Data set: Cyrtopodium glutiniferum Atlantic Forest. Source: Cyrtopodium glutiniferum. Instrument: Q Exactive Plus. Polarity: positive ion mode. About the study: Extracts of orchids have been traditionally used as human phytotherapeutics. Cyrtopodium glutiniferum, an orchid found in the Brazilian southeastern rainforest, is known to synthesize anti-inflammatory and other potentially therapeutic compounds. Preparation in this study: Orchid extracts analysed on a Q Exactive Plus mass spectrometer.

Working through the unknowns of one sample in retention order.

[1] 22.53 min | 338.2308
{(270.2435, 100) C16H32NO2+ (CHNaO2 lost), (131.0861, 49) C10H11+, (338.2316, 35) precursor, (91.0551, 30) C7H7+, (271.2469, 24), (129.0706, 16) C10H9+, (257.1321, 9), (141.0702, 9) C11H9+ (C6H24NNaO4 lost), (117.0703, 7) C9H9+, (231.1173, 6), (71.0498, 6) C4H7O+, (95.0863, 6) C7H11+, (88.0763, 6) C4H10NO+, (219.1168, 5), (179.0861, 5), (226.2162, 4), (161.0957, 3), (215.0850, 3), (229.1030, 2), (307.1708, 2), (109.1017, 2), (105.0703, 2), (205.1030, 2), (121.1016, 2)}
Identity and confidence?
Likely formula C17H33NO4 ([M+Na]+, ion C17H33NNaO4+). Likely class: Fatty Acyls. This ion alone may not settle the call. Confidence 0.90.

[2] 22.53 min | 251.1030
{(251.1037, 100) precursor, (98.9849, 58), (233.0931, 39) C12H13N2O3+ (H2O lost), (119.0862, 34) C9H11+ (C3H4N2O4 lost), (215.0824, 30) C12H11N2O2+ (2 H2O lost), (173.0717, 28) C10H9N2O+ (C2H6O3 lost), (99.0811, 22) C6H11O+ (C6H4N2O3 lost), (187.0873, 20) C11H11N2O+ (CH2O2 + H2O lost), (71.0863, 18) C5H11+ (C7H4N2O4 lost), (81.0705, 17) C6H9+ (C6H6N2O4 lost), (93.0706, 16) C7H9+ (C5H6N2O4 lost), (95.0862, 15) C7H11+ (C5H4N2O4 lost), (224.0934, 15) C11H14NO4+ (HCN lost), (233.1901, 13), (234.0761, 13), (59.0499, 13) C3H7O+ (C9H8N2O3 lost), (107.0860, 12) C8H11+ (C4H4N2O4 lost), (81.0341, 12) C5H5O+ (C7H10N2O3 lost), (91.0548, 12) C7H7+ (C5H8N2O4 lost), (196.0607, 12) C9H10NO4+ (C3H5N lost), (109.1017, 11) C8H13+ (C4H2N2O4 lost), (69.0705, 11) C5H9+ (C7H6N2O4 lost), (188.0717, 11) C11H10NO2+ (CH5NO2 lost), (191.0818, 10) C10H11N2O2+ (C2H4O2 lost), (161.0708, 10) C9H9N2O+ (C3H6O3 lost), (135.1171, 10) C10H15+ (C2N2O4 lost), (105.0703, 9) C8H9+ (C4H6N2O4 lost), (79.0549, 9) C6H7+ (C6H8N2O4 lost), (97.0655, 8) C6H9O+ (C6H6N2O3 lost), (215.1797, 8), (121.1015, 8) C9H13+ (C3H2N2O4 lost), (133.1015, 5) C10H13+ (C2H2N2O4 lost), (216.0860, 5), (206.0818, 5) C11H12NO3+ (CH3NO lost), (210.0756, 5), (203.0825, 5) C11H11N2O2+ (CH4O2 lost)}
Annotation?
Best ion formula, uncertain: C12H15N2O4+. Confidence 0.65.

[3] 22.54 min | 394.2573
{(394.2576, 100) precursor, (195.1235, 66) C8H19O5+ (C12H18NNa lost), (89.0605, 39), (302.2465, 22) C18H33NNaO+ (C2H4O4 lost), (133.0864, 16), (348.2515, 7), (377.3251, 6), (107.0709, 5) C4H11O3+, (303.2490, 4), (109.1019, 3) C8H13+, (151.0973, 3) C6H15O4+, (95.0866, 3) C7H11+, (113.0602, 3) C6H9O2+, (176.1930, 3), (169.2212, 3), (68.0599, 3)}
Identity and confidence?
Best ion formula, uncertain: C20H37NNaO5+. Confidence 0.51.

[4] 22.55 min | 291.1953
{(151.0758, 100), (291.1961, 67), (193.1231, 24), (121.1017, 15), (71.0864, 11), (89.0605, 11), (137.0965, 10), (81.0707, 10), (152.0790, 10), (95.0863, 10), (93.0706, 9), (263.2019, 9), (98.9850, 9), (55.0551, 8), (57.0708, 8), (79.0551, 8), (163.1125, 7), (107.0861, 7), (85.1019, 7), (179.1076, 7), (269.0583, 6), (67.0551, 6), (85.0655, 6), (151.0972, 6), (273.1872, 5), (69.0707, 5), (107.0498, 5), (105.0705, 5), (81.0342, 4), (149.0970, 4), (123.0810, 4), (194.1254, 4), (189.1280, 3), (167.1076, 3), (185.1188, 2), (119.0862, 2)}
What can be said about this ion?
Ranked ion formulas (unconfirmed): C18H27O3+ 0.86. If C18H27O3+: fragment formulas: 273.1872 C18H25O2+, 263.2019 C17H27O2+, 193.1231 C12H17O2+, 179.1076 C11H15O2+, 163.1125 C11H15O+, 151.0758 C9H11O2+, 149.0970 C10H13O+, 137.0965 C9H13O+, 121.1017 C9H13+, 107.0861 C8H11+, 107.0498 C7H7O+, 105.0705 C8H9+, 95.0863 C7H11+, 93.0706 C7H9+, 85.1019 C6H13+, 85.0655 C5H9O+, 81.0707 C6H9+, 81.0342 C5H5O+, 79.0551 C6H7+, 71.0864 C5H11+, 69.0707 C5H9+, 67.0551 C5H7+, 57.0708 C4H9+, 55.0551 C4H7+. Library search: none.

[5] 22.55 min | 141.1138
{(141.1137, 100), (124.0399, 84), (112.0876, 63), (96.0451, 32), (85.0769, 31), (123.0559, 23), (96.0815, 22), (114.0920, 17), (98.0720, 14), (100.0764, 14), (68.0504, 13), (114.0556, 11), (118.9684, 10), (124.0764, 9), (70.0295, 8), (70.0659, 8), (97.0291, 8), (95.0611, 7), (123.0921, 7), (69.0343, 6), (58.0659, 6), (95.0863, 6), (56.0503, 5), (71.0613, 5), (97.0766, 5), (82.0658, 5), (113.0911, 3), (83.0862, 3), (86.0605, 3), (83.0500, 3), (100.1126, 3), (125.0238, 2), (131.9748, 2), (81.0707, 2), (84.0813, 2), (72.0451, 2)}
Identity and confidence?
Likely formula C6H12N4 ([M+H]+, ion C6H13N4+).

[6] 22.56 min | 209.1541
{(209.1539, 100) precursor, (164.0718, 22), (192.0661, 22), (150.0549, 19), (191.0818, 16), (95.0862, 16) C7H11+ (C6H10O2 lost), (96.0450, 15), (81.0705, 15) C6H9+ (C7H12O2 lost), (107.0859, 14) C8H11+ (C5H10O2 lost), (136.0757, 13), (69.0343, 12) C4H5O+ (C9H16O lost), (149.0965, 7) C10H13O+ (C3H8O lost), (151.1123, 7) C10H15O+ (C3H6O lost), (93.0704, 7) C7H9+ (C6H12O2 lost), (191.1434, 6) C13H19O+ (H2O lost), (69.0705, 6) C5H9+ (C8H12O2 lost), (108.0448, 6), (109.1016, 6) C8H13+ (C5H8O2 lost), (135.1173, 6) C10H15+ (C3H6O2 lost), (121.1018, 6) C9H13+ (C4H8O2 lost), (192.1016, 5), (122.0606, 5), (135.0810, 5) C9H11O+ (C4H10O lost), (149.0707, 5), (168.0655, 5), (67.0549, 5) C5H7+ (C8H14O2 lost), (109.0654, 5) C7H9O+ (C6H12O lost), (133.1019, 5) C10H13+ (C3H8O2 lost), (81.0340, 5) C5H5O+ (C8H16O lost), (150.0913, 5), (182.0815, 5), (126.0552, 5), (191.1067, 5), (84.0451, 4), (97.0652, 4) C6H9O+ (C7H12O lost), (99.0805, 4) C6H11O+ (C7H10O lost)}
What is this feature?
Best ion formula, uncertain: C13H21O2+. Confidence 0.80.

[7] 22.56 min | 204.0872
{(149.0239, 100), (85.0292, 66) C4H5O2+ (C4H9NO3 lost), (97.0291, 62) C5H5O2+ (C3H9NO3 lost), (187.0873, 44), (126.0555, 38) C6H8NO2+ (C2H6O3 lost), (81.0344, 35) C5H5O+ (C3H9NO4 lost), (204.0835, 31), (162.0768, 30) C6H12NO4+ (C2H2O lost), (69.0344, 29) C4H5O+ (C4H9NO4 lost), (144.0661, 29) C6H10NO3+ (C2H4O2 lost), (127.0399, 25) C6H7O3+ (C2H7NO2 lost), (109.0289, 24) C6H5O2+ (C2H9NO3 lost), (84.0451, 21) C4H6NO+ (C4H8O4 lost), (57.0706, 18) C4H9+ (C4H5NO5 lost), (98.0606, 13) C5H8NO+ (C3H6O4 lost), (99.0448, 13) C5H7O2+ (C3H7NO3 lost), (159.0920, 8), (60.0451, 8) C2H6NO+ (C6H8O4 lost), (108.0449, 8) C6H6NO+ (C2H8O4 lost), (186.0766, 7) C8H12NO4+ (H2O lost), (121.0652, 7), (96.0451, 6) C5H6NO+ (C3H8O4 lost), (80.0501, 6) C5H6N+ (C3H8O5 lost), (110.0607, 6) C6H8NO+ (C2H6O4 lost), (116.0714, 6) C5H10NO2+ (C3H4O3 lost), (161.0714, 6), (61.0292, 6) C2H5O2+ (C6H9NO3 lost), (145.0499, 5) C6H9O4+ (C2H5NO lost), (138.0550, 5) C7H8NO2+ (CH6O3 lost), (186.1027, 5), (121.0285, 5) C7H5O2+ (CH9NO3 lost), (121.1014, 5), (140.0708, 5) C7H10NO2+ (CH2O2 + H2O lost), (176.0712, 5), (177.1033, 4), (175.0871, 4)}
What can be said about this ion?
Ion formula C8H14NO5+; adduct and structure open. Confidence 0.99.

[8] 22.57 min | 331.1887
{(331.1892, 100) precursor, (98.9850, 26), (149.0601, 6) C9H9O2+ (C9H19NaO2 lost), (291.1925, 5), (81.0706, 5) C6H9+, (74.0607, 4), (107.0497, 4) C7H7O+, (95.0862, 4) C7H11+, (107.0854, 3) C8H11+, (313.1382, 3), (97.1016, 3) C7H13+, (145.1015, 3) C11H13+ (C7H15NaO4 lost), (57.0707, 3) C4H9+, (61.9814, 3)}
Which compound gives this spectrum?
Likely formula C18H28O4 ([M+Na]+, ion C18H28NaO4+). A better scan would help confirm this. Confidence 0.72.
Candidates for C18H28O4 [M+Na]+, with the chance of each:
  5-O-Methylembelin, CCCCCCCCCCCC1=C(O)C(=O)C=C(OC)C1=O (0.24)
  not listed (0.76)

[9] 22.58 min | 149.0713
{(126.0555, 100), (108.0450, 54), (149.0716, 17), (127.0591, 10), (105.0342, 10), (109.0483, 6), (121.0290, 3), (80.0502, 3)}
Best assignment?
Best ion formula, uncertain: C8H9N2O+. Much of the strong signal is not assigned to this ion.

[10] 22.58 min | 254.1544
{(254.1550, 100) precursor, (105.0342, 74) C7H5O+ benzoyl, (225.1153, 34) C15H15NO+•, (210.0918, 33) C14H12NO+ (C3H8 lost), (148.0760, 13) C9H10NO+ (C8H10 lost), (226.1202, 9), (237.1247, 7), (211.0953, 7), (219.1136, 7), (81.0705, 6) C6H9+ (C11H11NO lost), (106.0376, 5), (98.9848, 5), (83.0863, 5) C6H11+ (C11H9NO lost), (57.0707, 4) C4H9+ (C13H11NO lost), (191.1186, 4), (85.0292, 4), (237.1866, 4), (107.0861, 3), (176.1081, 3), (121.1017, 2), (95.0862, 2), (69.0707, 2), (81.0341, 2), (71.0864, 2), (79.0549, 2), (111.0447, 2), (93.0706, 2), (214.2165, 2), (130.1590, 2), (194.0821, 2), (141.1281, 2), (207.1138, 2), (163.0605, 2), (67.0549, 2), (105.0705, 2), (189.1029, 1)}
Identity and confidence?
Likely [4-(diethylamino)phenyl]-phenylmethanone, CCN(CC)c1ccc(C(=O)c2ccccc2)cc1 (C17H19NO, [M+H]+). Likely class: Benzene and substituted derivatives. Confidence 0.72.
Candidates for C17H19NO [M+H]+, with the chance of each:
  [4-(diethylamino)phenyl]-phenylmethanone, CCN(CC)c1ccc(C(=O)c2ccccc2)cc1 (0.72)
  not listed (0.28)

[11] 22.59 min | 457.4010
{(457.4018, 100) precursor, (116.0712, 58) C5H10NO2+, (70.0660, 43) C4H8N+, (71.0500, 15) C4H7O+, (158.0815, 14) C7H12NO3+, (60.0817, 13) C3H10N+, (74.0244, 9) C2H4NO2+, (112.0764, 8) C6H10NO+, (398.3261, 8), (88.0764, 7) C4H10NO+, (69.0708, 6) C5H9+, (83.0862, 3) C6H11+, (380.3173, 3) C23H42NO3+ (C3H11NO lost), (95.0859, 3) C7H11+, (81.0706, 3) C6H9+, (107.9673, 2), (121.1018, 2), (115.0757, 2), (399.3335, 2), (97.0652, 2), (67.0552, 2), (57.0707, 2), (159.0858, 2), (438.8086, 2), (93.0707, 2), (135.1178, 2), (264.9579, 2), (193.1893, 1), (63.0814, 1)}
What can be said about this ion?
Best ion formula, uncertain: C26H53N2O4+. Confidence 0.56.

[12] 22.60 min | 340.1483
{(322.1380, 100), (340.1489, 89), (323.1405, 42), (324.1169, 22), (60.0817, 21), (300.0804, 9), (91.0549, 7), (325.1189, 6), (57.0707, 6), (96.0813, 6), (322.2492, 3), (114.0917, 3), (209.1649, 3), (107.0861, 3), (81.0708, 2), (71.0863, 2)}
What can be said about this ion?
Mass differences fit H2O to 322.1380. By mass alone: 96.0813 C6H10N+, 91.0549 C7H7+, 57.0707 C4H9+. Formula: undetermined. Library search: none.

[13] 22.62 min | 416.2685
{(319.2854, 100) C18H39O4+ (H3NO3S lost), (89.0605, 76) C4H9O2+, (151.0969, 40) C6H15O4+, (320.2888, 32), (71.0863, 22) C5H11+, (57.0708, 21) C4H9+, (187.1123, 16) C13H15O+, (133.0865, 14) C6H13O3+, (85.1020, 14) C6H13+, (336.3116, 7), (399.2158, 6), (107.0708, 6) C4H11O3+, (88.0763, 3)}
What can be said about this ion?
[M+NH4]+ of C18H38O7S; a weak lead is 2-[2-(2-dodecoxyethoxy)ethoxy]ethyl hydrogen sulfate, CCCCCCCCCCCCOCCOCCOCCOS(=O)(=O)O or something close to it. Likely class: Organic sulfuric acids and derivatives. Confidence 0.68.
Candidates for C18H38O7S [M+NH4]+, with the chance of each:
  2-[2-(2-dodecoxyethoxy)ethoxy]ethyl hydrogen sulfate, CCCCCCCCCCCCOCCOCCOCCOS(=O)(=O)O (0.68)
  not listed (0.32)

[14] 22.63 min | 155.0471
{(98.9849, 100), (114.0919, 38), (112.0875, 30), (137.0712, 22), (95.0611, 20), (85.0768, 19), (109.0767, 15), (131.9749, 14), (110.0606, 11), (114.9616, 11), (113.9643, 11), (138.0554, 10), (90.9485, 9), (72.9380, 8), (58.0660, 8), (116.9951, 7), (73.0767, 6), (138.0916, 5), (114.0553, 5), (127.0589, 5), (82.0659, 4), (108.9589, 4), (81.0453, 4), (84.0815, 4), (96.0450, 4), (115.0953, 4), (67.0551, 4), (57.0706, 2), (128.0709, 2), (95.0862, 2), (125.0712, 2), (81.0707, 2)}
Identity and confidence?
Best ion formula, uncertain: C4H12O4P+.

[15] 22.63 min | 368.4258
{(368.4260, 100) precursor, (60.0817, 16) C3H10N+, (90.0555, 6), (71.0863, 5) C5H11+, (57.0706, 4) C4H9+, (95.0860, 3), (81.0706, 3), (279.2325, 3), (67.0550, 3), (96.9223, 2), (79.0550, 1), (93.0706, 1), (58.0661, 1) C3H8N+, (322.2736, 1), (323.2780, 1), (121.1015, 1), (324.3279, 1), (85.1019, 1) C6H13+, (328.0809, 1), (109.1017, 1), (69.0707, 1) C5H9+, (350.2693, 1), (164.9210, 1), (147.1168, 1), (351.2742, 1), (280.2375, 1), (99.0808, 1), (97.1018, 1), (189.1130, 1), (267.8045, 1)}
What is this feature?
[M]+ of C25H54N; a weak lead is docosyl(trimethyl)azanium, CCCCCCCCCCCCCCCCCCCCCC[N+](C)(C)C or something close to it. Confidence 0.50.
Candidates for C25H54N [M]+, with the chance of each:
  docosyl(trimethyl)azanium, CCCCCCCCCCCCCCCCCCCCCC[N+](C)(C)C (0.36)
  not listed (0.64)

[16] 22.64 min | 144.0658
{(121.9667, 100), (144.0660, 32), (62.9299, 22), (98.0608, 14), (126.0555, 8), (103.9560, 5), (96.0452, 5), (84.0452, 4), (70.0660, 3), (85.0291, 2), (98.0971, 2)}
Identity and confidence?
Ion formula C6H10NO3+; adduct and structure open. A better scan would help confirm this. Much of the strong signal is not assigned to this ion.
